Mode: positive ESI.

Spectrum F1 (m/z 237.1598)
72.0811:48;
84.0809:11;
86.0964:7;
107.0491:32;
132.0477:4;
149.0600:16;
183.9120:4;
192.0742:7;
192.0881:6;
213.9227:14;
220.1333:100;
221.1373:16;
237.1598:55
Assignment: [M+H]+ of C13H20N2O2; best candidate, uncertain: N-(4-aminobutyl)-3-(4-hydroxyphenyl)propanimidic acid, NCCCCNC(=O)CCc1ccc(O)cc1. RT 0.8 min.
Chance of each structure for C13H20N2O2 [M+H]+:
N-(4-aminobutyl)-3-(4-hydroxyphenyl)propanimidic acid, NCCCCNC(=O)CCc1ccc(O)cc1, p=0.60
N-(4-aminobutyl)-3-(2-hydroxyphenyl)propanamide, NCCCCNC(=O)CCc1ccccc1O, p=0.05
none of these, p=0.35
Peak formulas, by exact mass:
72.0811 = C4H10N+
84.0809 = C5H10N+
86.0964 = C5H12N+
107.0491 = C7H7O+
149.0600 = C9H9O2+ loss of C4H12N2
220.1333 = C13H18NO2+ loss of NH3
237.1598 = C13H21N2O2+ (precursor)

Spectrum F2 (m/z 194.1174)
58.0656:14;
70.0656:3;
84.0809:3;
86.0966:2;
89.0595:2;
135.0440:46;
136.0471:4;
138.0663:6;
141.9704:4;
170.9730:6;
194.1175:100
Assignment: Ion C11H16NO2+, likely [M+H]+ of C11H15NO2; structure open. RT 0.8 min.
Peak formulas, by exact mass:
58.0656 = C3H8N+
70.0656 = C4H8N+
84.0809 = C5H10N+
86.0966 = C5H12N+
135.0440 = C8H7O2+ loss of C3H9N
194.1175 = C11H16NO2+ (precursor)

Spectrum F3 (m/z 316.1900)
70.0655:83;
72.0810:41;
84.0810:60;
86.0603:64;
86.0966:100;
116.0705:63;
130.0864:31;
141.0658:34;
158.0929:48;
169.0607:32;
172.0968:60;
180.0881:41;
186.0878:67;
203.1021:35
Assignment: Ion formula probably C19H26NO3+. This spectrum alone may not be enough to confirm it. RT 0.8 min.
Chance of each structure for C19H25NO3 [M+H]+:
O=C(C=CC=CCCCCc1ccc(O)c(O)c1)N1CCCC1 (in silico), p=0.10
none of these, p=0.90
Peak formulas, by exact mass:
70.0655 = C4H8N+
72.0810 = C4H10N+
84.0810 = C5H10N+
86.0603 = C4H8NO+
86.0966 = C5H12N+
116.0705 = C5H10NO2+
130.0864 = C6H12NO2+
172.0968 = C8H14NO3+

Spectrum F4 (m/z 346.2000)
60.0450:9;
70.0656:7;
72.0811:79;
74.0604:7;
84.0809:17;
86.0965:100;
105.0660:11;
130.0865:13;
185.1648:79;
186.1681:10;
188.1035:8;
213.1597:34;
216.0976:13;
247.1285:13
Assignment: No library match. No confident formula. Small ions: 130.0865 C6H12NO2+, 105.0660 C3H9N2O2+, 86.0965 C5H12N+, 84.0809 C5H10N+, 74.0604 C3H8NO+, 72.0811 C4H10N+, 70.0656 C4H8N+, 60.0450 C2H6NO+. Possible markers: 86.0965 (leucine or isoleucine immonium), 84.0809 (lysine or pipecolate immonium). RT 0.7 min.

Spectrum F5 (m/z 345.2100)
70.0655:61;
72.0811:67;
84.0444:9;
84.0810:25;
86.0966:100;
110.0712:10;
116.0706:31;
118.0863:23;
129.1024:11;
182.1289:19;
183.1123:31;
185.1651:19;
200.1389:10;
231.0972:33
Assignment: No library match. No confident formula. Small ions: 129.1024 C6H13N2O+, 118.0863 C5H12NO2+, 116.0706 C5H10NO2+, 110.0712 C5H8N3+, 86.0966 C5H12N+, 84.0810 C5H10N+, 84.0444 C4H6NO+, 72.0811 C4H10N+, 70.0655 C4H8N+. Possible markers: 86.0966 (leucine or isoleucine immonium), 84.0810 (lysine or pipecolate immonium), 70.0655 (proline immonium). RT 0.8 min.

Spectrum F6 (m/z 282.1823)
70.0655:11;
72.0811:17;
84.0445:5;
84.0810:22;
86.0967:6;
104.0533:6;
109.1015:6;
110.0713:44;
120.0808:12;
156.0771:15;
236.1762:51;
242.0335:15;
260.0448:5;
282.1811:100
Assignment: [M+H]+ of C14H23N3O3; a weak lead is 3-(1H-imidazol-5-yl)-2-(octanoylamino)propanoic acid, CCCCCCCC(=O)NC(Cc1cnc[nH]1)C(=O)O or something close to it. Likely class: Carboxylic acids and derivatives. RT 0.8 min.
Peak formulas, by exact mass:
70.0655 = C4H8N+
72.0811 = C4H10N+
84.0445 = C4H6NO+
84.0810 = C5H10N+
86.0967 = C5H12N+
109.1015 = C8H13+
110.0713 = C5H8N3+
120.0808 = C8H10N+
156.0771 = C6H10N3O2+
236.1762 = C13H22N3O+ loss of CH2O2
282.1811 = C14H24N3O3+ (precursor)

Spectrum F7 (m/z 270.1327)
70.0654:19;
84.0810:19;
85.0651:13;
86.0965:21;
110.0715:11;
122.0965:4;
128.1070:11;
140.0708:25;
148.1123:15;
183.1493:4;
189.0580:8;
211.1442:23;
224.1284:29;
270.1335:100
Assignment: Ion formula probably C13H20NO5+. This scan alone may not settle the call. RT 0.8 min.
Peak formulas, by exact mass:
70.0654 = C4H8N+
84.0810 = C5H10N+
85.0651 = C5H9O+
86.0965 = C5H12N+
122.0965 = C8H12N+
128.1070 = C7H14NO+
140.0708 = C7H10NO2+
148.1123 = C10H14N+
224.1284 = C12H18NO3+ loss of CH2O2
270.1335 = C13H20NO5+ (precursor)

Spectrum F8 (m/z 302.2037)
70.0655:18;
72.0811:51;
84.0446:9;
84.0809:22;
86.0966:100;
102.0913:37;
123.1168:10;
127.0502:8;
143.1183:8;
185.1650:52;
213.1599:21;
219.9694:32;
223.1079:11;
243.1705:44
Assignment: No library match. No confident formula. Small ions: 86.0966 C5H12N+, 84.0809 C5H10N+, 84.0446 C4H6NO+, 72.0811 C4H10N+, 70.0655 C4H8N+. Possible markers: 86.0966 (leucine or isoleucine immonium), 84.0809 (lysine or pipecolate immonium), 70.0655 (proline immonium). RT 0.8 min.

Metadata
Organism or sample type: Mus musculus
MS platform: Q Exactive
Preparation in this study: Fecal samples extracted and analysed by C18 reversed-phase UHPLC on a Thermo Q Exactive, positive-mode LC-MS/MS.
Time: day 4 of sleep disruption
Material: feces
Treatment: sleep disruption
Medium: regular chow diet
Latitude and longitude as deposited: 42.06 N, 87.67 W
Strain: C57BL/6N
Method: C18 RP UHPLC, Q Exactive, positive mode
Dataset: ONR MouseStudy
